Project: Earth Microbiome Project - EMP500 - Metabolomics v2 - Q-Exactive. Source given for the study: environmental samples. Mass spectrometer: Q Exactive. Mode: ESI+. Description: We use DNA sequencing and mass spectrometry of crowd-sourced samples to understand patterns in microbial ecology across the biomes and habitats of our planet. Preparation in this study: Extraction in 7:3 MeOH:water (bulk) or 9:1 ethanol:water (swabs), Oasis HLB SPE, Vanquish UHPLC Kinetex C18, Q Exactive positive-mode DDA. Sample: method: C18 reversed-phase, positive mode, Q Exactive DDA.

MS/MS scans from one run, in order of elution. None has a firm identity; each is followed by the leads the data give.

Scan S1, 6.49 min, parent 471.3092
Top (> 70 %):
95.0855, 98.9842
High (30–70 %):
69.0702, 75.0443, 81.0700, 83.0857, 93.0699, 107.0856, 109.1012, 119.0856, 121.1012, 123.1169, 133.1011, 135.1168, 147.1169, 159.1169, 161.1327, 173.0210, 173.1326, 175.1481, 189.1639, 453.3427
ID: A weak lead: LPG O-16:0, C22H47O8P, [M+H]+. This scan alone may not settle the call. Estimated probability 0.50.
Peak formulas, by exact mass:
- m/z 69.0702 C5H9+
- m/z 75.0443 C3H7O2+
- m/z 81.0700 C6H9+
- m/z 83.0857 C6H11+
- m/z 93.0699 C7H9+
- m/z 95.0855 C7H11+
- m/z 98.9842 H4O4P+
- m/z 107.0856 C8H11+
- m/z 109.1012 C8H13+
- m/z 119.0856 C9H11+
- m/z 173.0210 C3H10O6P+
- m/z 175.1481 C13H19+
- m/z 189.1639 C14H21+

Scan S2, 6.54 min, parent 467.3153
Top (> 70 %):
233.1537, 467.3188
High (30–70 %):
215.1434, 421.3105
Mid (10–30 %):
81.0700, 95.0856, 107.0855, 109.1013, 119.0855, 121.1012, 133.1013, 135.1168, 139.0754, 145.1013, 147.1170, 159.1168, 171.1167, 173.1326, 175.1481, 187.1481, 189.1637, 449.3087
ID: Mass differences fit CH2O2 to 421.3105. Fragments with one fitting formula: 171.1167 C13H15+, 119.0855 C9H11+, 109.1013 C8H13+, 107.0855 C8H11+, 95.0856 C7H11+, 81.0700 C6H9+. No confident formula. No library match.

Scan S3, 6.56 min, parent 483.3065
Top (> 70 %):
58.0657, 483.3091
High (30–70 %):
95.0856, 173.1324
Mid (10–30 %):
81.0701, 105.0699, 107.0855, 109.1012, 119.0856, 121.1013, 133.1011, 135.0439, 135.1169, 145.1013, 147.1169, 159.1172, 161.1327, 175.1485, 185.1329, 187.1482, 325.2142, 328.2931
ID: Tentative formulas, best first: C25H43N2O7+, score 0.74. Top candidate: [M+H]+ of C25H42N2O7. If C25H43N2O7+: fragment formulas: 187.1482 C14H19+, 185.1329 C14H17+, 175.1485 C13H19+, 135.0439 C8H7O2+, 119.0856 C9H11+, 109.1012 C8H13+, 107.0855 C8H11+, 105.0699 C8H9+, 95.0856 C7H11+, 81.0701 C6H9+, 58.0657 C3H8N+. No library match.

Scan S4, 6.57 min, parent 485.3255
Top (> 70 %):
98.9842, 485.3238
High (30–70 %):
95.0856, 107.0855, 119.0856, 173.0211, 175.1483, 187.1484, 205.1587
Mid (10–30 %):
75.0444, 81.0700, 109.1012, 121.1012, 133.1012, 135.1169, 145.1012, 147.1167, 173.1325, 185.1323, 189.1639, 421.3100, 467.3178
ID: Ion formula C30H45O5+; adduct and structure open. This ion alone may not settle the call. Estimated probability 0.94.
Peak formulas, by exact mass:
- m/z 75.0444 C3H7O2+
- m/z 81.0700 C6H9+
- m/z 95.0856 C7H11+
- m/z 107.0855 C8H11+
- m/z 109.1012 C8H13+
- m/z 119.0856 C9H11+
- m/z 175.1483 C13H19+
- m/z 185.1323 C14H17+
- m/z 187.1484 C14H19+
- m/z 189.1639 C14H21+
- m/z 205.1587 C14H21O+
- m/z 421.3100 C29H41O2+ loss of CH2O2 + H2O
- m/z 485.3238 precursor

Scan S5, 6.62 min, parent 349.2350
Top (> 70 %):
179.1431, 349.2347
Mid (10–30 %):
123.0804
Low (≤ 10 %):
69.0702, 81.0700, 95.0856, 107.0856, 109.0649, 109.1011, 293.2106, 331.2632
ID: Ion formula probably C19H34NaO4+. Estimated probability 0.52.
Peak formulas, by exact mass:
- m/z 69.0702 C5H9+
- m/z 81.0700 C6H9+
- m/z 95.0856 C7H11+
- m/z 107.0856 C8H11+
- m/z 109.0649 C7H9O+
- m/z 109.1011 C8H13+
- m/z 123.0804 C8H11O+
- m/z 179.1431 C12H19O+
- m/z 293.2106 C18H29O3+ loss of CH5NaO
- m/z 349.2347 precursor

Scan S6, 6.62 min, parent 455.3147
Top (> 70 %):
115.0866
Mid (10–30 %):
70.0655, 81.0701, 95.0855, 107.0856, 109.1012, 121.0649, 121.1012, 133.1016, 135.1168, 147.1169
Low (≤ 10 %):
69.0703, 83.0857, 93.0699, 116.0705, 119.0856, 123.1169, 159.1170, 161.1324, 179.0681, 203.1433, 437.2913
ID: Fragments with one fitting formula: 121.0649 C8H9O+, 119.0856 C9H11+, 116.0705 C5H10NO2+, 115.0866 C5H11N2O+, 109.1012 C8H13+, 107.0856 C8H11+, 95.0855 C7H11+, 93.0699 C7H9+, 83.0857 C6H11+, 81.0701 C6H9+, 70.0655 C4H8N+, 69.0703 C5H9+. No confident formula. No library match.

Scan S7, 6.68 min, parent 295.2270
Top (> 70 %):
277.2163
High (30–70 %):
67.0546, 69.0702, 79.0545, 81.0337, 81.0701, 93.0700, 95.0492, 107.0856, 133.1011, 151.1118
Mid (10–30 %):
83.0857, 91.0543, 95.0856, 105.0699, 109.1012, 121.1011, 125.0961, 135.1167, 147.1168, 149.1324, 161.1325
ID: A weak lead: FA 18:3;O, C18H30O3, [M+H]+. Estimated probability 0.56.
Peak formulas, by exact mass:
- m/z 67.0546 C5H7+
- m/z 69.0702 C5H9+
- m/z 79.0545 C6H7+
- m/z 81.0337 C5H5O+
- m/z 81.0701 C6H9+
- m/z 83.0857 C6H11+
- m/z 91.0543 C7H7+
- m/z 93.0700 C7H9+
- m/z 95.0492 C6H7O+
- m/z 95.0856 C7H11+
- m/z 105.0699 C8H9+
- m/z 107.0856 C8H11+
- m/z 109.1012 C8H13+
- m/z 125.0961 C8H13O+
- m/z 149.1324 C11H17+
- m/z 151.1118 C10H15O+
- m/z 277.2163 C18H29O2+ loss of H2O

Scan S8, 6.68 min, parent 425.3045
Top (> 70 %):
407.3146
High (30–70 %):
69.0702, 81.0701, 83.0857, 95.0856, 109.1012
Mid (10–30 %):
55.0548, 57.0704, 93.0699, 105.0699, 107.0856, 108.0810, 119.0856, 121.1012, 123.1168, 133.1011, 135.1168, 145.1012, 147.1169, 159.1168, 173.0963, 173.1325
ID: Likely formula C21H45O6P ([M+H]+, ion C21H46O6P+). Likely class: Glycerophospholipids. This scan alone may not settle the call. Estimated probability 0.85.
Chance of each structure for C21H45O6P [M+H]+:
- 12% CCCCCCCCCCCCCCCCCOCC(O)COP(=O)(O)OC (in silico)
- 3% COP(=O)(O)OCC(O)COCCCCCCCCCCCCCCC(C)C (in silico)
- 85% none of these
Peak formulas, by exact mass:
- m/z 55.0548 C4H7+
- m/z 57.0704 C4H9+
- m/z 69.0702 C5H9+
- m/z 81.0701 C6H9+
- m/z 83.0857 C6H11+
- m/z 93.0699 C7H9+
- m/z 95.0856 C7H11+
- m/z 105.0699 C8H9+
- m/z 107.0856 C8H11+
- m/z 109.1012 C8H13+
- m/z 119.0856 C9H11+
- m/z 173.0963 C12H13O+

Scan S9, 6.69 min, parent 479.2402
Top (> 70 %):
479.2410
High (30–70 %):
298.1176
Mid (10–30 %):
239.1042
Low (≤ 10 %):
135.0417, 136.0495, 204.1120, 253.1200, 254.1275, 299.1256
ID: Ion formula probably C27H36NaO6+. This scan alone may not settle the call. Estimated probability 0.71.
Peak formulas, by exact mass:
- m/z 135.0417 C6H8NaO2+
- m/z 239.1042 C14H16NaO2+
- m/z 253.1200 C15H18NaO2+
- m/z 298.1176 C16H19NaO4+•
- m/z 299.1256 C16H20NaO4+
- m/z 479.2410 precursor

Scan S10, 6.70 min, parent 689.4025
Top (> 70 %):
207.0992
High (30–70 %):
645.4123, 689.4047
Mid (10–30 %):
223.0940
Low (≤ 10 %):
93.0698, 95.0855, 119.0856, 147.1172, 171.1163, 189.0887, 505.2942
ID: Ion formula probably C40H58NaO8+. Estimated probability 0.56.
Peak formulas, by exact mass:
- m/z 93.0698 C7H9+
- m/z 95.0855 C7H11+
- m/z 119.0856 C9H11+
- m/z 171.1163 C13H15+
- m/z 189.0887 C10H14NaO2+
- m/z 207.0992 C10H16NaO3+
- m/z 223.0940 C10H16NaO4+
- m/z 645.4123 C39H58NaO6+ loss of CO2
- m/z 689.4047 precursor

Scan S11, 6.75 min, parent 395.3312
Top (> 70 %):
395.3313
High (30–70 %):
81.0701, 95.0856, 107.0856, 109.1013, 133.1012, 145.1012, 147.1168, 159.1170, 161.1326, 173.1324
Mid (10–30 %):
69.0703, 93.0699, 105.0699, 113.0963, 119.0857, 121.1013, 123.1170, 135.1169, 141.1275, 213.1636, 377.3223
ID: Ion formula C28H43O+; adduct and structure open. This scan alone may not settle the call. Estimated probability 0.94.
Peak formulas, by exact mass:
- m/z 69.0703 C5H9+
- m/z 81.0701 C6H9+
- m/z 93.0699 C7H9+
- m/z 95.0856 C7H11+
- m/z 105.0699 C8H9+
- m/z 107.0856 C8H11+
- m/z 109.1013 C8H13+
- m/z 113.0963 C7H13O+
- m/z 119.0857 C9H11+
- m/z 141.1275 C9H17O+
- m/z 213.1636 C16H21+
- m/z 395.3313 precursor

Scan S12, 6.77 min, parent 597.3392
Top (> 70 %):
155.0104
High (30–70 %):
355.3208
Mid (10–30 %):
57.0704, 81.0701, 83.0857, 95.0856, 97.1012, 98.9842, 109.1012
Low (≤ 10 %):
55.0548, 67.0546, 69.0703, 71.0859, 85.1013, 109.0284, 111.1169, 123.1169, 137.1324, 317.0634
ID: A weak lead: LPI 19:0, C28H55O12P, [M+H-H2O]+. Estimated probability 0.68.
Peak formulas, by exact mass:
- m/z 55.0548 C4H7+
- m/z 57.0704 C4H9+
- m/z 67.0546 C5H7+
- m/z 69.0703 C5H9+
- m/z 71.0859 C5H11+
- m/z 81.0701 C6H9+
- m/z 83.0857 C6H11+
- m/z 85.1013 C6H13+
- m/z 95.0856 C7H11+
- m/z 97.1012 C7H13+
- m/z 98.9842 H4O4P+
- m/z 109.0284 C6H5O2+
- m/z 109.1012 C8H13+
- m/z 111.1169 C8H15+
- m/z 137.1324 C10H17+
- m/z 155.0104 C3H8O5P+
- m/z 317.0634 C9H18O10P+
- m/z 355.3208 C22H43O3+

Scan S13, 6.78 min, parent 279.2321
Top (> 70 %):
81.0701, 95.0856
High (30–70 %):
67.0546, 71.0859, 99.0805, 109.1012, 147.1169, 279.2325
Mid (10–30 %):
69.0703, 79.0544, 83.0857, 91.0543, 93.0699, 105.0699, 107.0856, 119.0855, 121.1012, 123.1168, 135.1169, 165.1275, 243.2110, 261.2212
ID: Ion formula C18H31O2+; adduct and structure open. Likely class: Fatty Acyls. Estimated probability 1.00.
Peak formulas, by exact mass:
- m/z 67.0546 C5H7+
- m/z 69.0703 C5H9+
- m/z 71.0859 C5H11+
- m/z 79.0544 C6H7+
- m/z 81.0701 C6H9+
- m/z 83.0857 C6H11+
- m/z 91.0543 C7H7+
- m/z 93.0699 C7H9+
- m/z 95.0856 C7H11+
- m/z 99.0805 C6H11O+
- m/z 105.0699 C8H9+
- m/z 107.0856 C8H11+
- m/z 109.1012 C8H13+
- m/z 119.0855 C9H11+
- m/z 165.1275 C11H17O+
- m/z 243.2110 C18H27+ loss of 2 H2O
- m/z 261.2212 C18H29O+ loss of H2O
- m/z 279.2325 precursor

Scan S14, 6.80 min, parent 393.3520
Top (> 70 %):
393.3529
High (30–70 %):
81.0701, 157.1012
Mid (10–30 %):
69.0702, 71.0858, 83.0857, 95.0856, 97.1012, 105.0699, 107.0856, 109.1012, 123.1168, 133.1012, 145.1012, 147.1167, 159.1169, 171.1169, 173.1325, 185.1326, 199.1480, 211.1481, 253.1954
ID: Ion formula probably C29H45+. This scan alone may not settle the call. Estimated probability 0.74.
Peak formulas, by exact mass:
- m/z 69.0702 C5H9+
- m/z 71.0858 C5H11+
- m/z 81.0701 C6H9+
- m/z 83.0857 C6H11+
- m/z 95.0856 C7H11+
- m/z 97.1012 C7H13+
- m/z 105.0699 C8H9+
- m/z 107.0856 C8H11+
- m/z 109.1012 C8H13+
- m/z 157.1012 C12H13+
- m/z 171.1169 C13H15+
- m/z 185.1326 C14H17+
- m/z 199.1480 C15H19+
- m/z 211.1481 C16H19+
- m/z 253.1954 C19H25+
- m/z 393.3529 precursor

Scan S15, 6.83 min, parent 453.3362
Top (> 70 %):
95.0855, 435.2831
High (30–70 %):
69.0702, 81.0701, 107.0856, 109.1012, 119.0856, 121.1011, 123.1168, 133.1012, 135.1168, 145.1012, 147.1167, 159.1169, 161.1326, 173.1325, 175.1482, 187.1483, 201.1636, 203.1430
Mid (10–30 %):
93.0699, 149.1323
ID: Ion formula C30H45O3+; adduct and structure open. Estimated probability 1.00.
Peak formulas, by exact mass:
- m/z 69.0702 C5H9+
- m/z 81.0701 C6H9+
- m/z 93.0699 C7H9+
- m/z 95.0855 C7H11+
- m/z 107.0856 C8H11+
- m/z 109.1012 C8H13+
- m/z 119.0856 C9H11+
- m/z 149.1323 C11H17+
- m/z 175.1482 C13H19+
- m/z 187.1483 C14H19+
- m/z 201.1636 C15H21+
- m/z 203.1430 C14H19O+

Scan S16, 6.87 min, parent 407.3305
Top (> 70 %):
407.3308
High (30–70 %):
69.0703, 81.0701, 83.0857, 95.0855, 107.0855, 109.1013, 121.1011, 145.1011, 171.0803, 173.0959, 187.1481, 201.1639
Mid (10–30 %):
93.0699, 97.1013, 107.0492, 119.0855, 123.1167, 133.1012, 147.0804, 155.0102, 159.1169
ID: Ion formula probably C29H43O+. This ion alone may not settle the call. Estimated probability 0.86.
Peak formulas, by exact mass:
- m/z 69.0703 C5H9+
- m/z 81.0701 C6H9+
- m/z 83.0857 C6H11+
- m/z 93.0699 C7H9+
- m/z 95.0855 C7H11+
- m/z 97.1013 C7H13+
- m/z 107.0492 C7H7O+
- m/z 107.0855 C8H11+
- m/z 109.1013 C8H13+
- m/z 119.0855 C9H11+
- m/z 147.0804 C10H11O+
- m/z 171.0803 C12H11O+
- m/z 173.0959 C12H13O+
- m/z 187.1481 C14H19+
- m/z 201.1639 C15H21+
- m/z 407.3308 precursor

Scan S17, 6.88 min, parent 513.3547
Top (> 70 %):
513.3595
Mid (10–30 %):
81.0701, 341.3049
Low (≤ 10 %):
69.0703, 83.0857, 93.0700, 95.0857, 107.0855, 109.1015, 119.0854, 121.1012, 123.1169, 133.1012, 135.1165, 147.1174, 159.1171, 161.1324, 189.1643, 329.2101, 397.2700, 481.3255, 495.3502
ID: Fragments with one fitting formula: 119.0854 C9H11+, 109.1015 C8H13+, 107.0855 C8H11+, 95.0857 C7H11+, 93.0700 C7H9+, 83.0857 C6H11+, 81.0701 C6H9+, 69.0703 C5H9+. No confident formula. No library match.

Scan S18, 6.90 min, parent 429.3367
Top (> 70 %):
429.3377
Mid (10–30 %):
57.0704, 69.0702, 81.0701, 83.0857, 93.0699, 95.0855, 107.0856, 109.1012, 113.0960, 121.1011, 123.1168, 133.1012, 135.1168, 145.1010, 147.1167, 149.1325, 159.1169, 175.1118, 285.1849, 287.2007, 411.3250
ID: Likely formula C28H44O3 ([M+H]+, ion C28H45O3+). This scan alone may not settle the call. Estimated probability 0.77.
Chance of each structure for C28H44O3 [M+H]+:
- 25% Ergosterol peroxide, CC(C)C(C)C=CC(C)C1CCC2C1(C)CCC1C23C=CC2(CC(O)CCC12C)OO3
- 3% 3beta,5alpha-dihydroxyergosta-7,22-dien-6-one, CC(C)C(C)C=CC(C)C1CCC2C3=CC(=O)C4(O)CC(O)CCC4(C)C3CCC21C
- 72% none of these
Peak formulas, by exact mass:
- m/z 57.0704 C4H9+
- m/z 69.0702 C5H9+
- m/z 81.0701 C6H9+
- m/z 83.0857 C6H11+
- m/z 93.0699 C7H9+
- m/z 95.0855 C7H11+
- m/z 107.0856 C8H11+
- m/z 109.1012 C8H13+
- m/z 113.0960 C7H13O+
- m/z 149.1325 C11H17+
- m/z 175.1118 C12H15O+
- m/z 285.1849 C19H25O2+
- m/z 287.2007 C19H27O2+
- m/z 411.3250 C28H43O2+ loss of H2O
- m/z 429.3377 precursor

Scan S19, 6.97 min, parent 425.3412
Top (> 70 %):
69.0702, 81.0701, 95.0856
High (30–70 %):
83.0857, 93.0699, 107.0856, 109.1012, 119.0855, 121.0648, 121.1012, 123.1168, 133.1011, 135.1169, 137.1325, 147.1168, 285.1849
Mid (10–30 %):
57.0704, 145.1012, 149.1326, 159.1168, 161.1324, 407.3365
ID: Tentative formulas, best first: C29H45O2+, score 0.90. If C29H45O2+: main product ions: 285.1849 C19H25O2+, 149.1326 C11H17+, 137.1325 C10H17+, 121.0648 C8H9O+, 119.0855 C9H11+, 109.1012 C8H13+, 107.0856 C8H11+, 95.0856 C7H11+, 93.0699 C7H9+, 83.0857 C6H11+, 81.0701 C6H9+, 69.0702 C5H9+, 57.0704 C4H9+. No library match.

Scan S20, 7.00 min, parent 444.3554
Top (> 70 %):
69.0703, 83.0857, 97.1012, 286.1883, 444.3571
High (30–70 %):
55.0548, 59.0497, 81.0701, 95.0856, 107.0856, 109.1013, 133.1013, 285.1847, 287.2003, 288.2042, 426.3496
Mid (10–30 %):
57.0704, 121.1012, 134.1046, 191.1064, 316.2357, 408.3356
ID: Ion formula probably C29H47O3+. What was isolated is the M+1 isotope of that ion. Estimated probability 0.68.

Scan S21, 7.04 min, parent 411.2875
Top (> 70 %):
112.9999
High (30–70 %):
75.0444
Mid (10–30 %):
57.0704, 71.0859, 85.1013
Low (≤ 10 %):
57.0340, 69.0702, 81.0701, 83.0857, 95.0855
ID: Tentatively mlpa(O-16:0), CCCCCCCCCCCCCCCCOCC(O)COP(=O)(O)OC or a related isomer (C20H43O6P, [M+H]+). Likely class: Glycerophospholipids. Estimated probability 0.51.
Chance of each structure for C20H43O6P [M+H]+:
- 36% mlpa(O-16:0), CCCCCCCCCCCCCCCCOCC(O)COP(=O)(O)OC
- 64% none of these
Peak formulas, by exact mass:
- m/z 57.0340 C3H5O+
- m/z 57.0704 C4H9+
- m/z 69.0702 C5H9+
- m/z 71.0859 C5H11+
- m/z 75.0444 C3H7O2+
- m/z 81.0701 C6H9+
- m/z 83.0857 C6H11+
- m/z 85.1013 C6H13+
- m/z 95.0855 C7H11+
- m/z 112.9999 CH6O4P+

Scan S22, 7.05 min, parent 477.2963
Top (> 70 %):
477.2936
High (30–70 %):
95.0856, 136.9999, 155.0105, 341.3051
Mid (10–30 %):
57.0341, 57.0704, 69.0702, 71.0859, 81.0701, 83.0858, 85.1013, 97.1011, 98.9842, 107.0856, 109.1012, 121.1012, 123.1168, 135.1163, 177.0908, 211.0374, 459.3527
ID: Fragments with one fitting formula: 109.1012 C8H13+, 107.0856 C8H11+, 97.1011 C7H13+, 95.0856 C7H11+, 85.1013 C6H13+, 83.0858 C6H11+, 81.0701 C6H9+, 71.0859 C5H11+, 69.0702 C5H9+, 57.0704 C4H9+. No confident formula. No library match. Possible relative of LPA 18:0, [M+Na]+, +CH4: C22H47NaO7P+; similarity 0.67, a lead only.
